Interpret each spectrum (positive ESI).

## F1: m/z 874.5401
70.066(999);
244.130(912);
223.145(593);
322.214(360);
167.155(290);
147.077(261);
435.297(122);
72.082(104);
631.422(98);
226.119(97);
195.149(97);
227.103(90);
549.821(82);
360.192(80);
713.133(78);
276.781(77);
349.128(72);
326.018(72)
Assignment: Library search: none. Formula: undetermined. Fragments with one fitting formula: 167.155 C10H19N2+, 147.077 C5H11N2O3+. It comes off at 725 s.

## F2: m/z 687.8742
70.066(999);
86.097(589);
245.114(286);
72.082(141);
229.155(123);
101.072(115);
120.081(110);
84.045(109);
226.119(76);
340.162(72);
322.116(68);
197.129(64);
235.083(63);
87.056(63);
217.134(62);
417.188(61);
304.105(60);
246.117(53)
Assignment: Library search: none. Formula: undetermined. Fragments with one fitting formula: 120.081 C8H10N+, 101.072 C4H9N2O+, 87.056 C3H7N2O+, 86.097 C5H12N+, 84.045 C4H6NO+. Commonly read as 86.097 (leucine or isoleucine immonium), though other structures fit. It comes off at 728 s.

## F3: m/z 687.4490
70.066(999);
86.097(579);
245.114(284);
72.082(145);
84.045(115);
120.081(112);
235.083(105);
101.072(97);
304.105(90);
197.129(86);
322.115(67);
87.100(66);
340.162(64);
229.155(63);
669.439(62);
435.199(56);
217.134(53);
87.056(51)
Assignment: Best ion formula, uncertain: C32H60N7O9+. What was isolated is the M+1 isotope of that ion. It comes off at 727 s.

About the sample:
Source: Pseudomonas fluorescens
Instrument: Q Exactive
Preparation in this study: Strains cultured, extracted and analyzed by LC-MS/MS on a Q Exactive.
Run details: strain: Pf3
Data set: Tiny Earth JGI strains Batch 1
MassIVE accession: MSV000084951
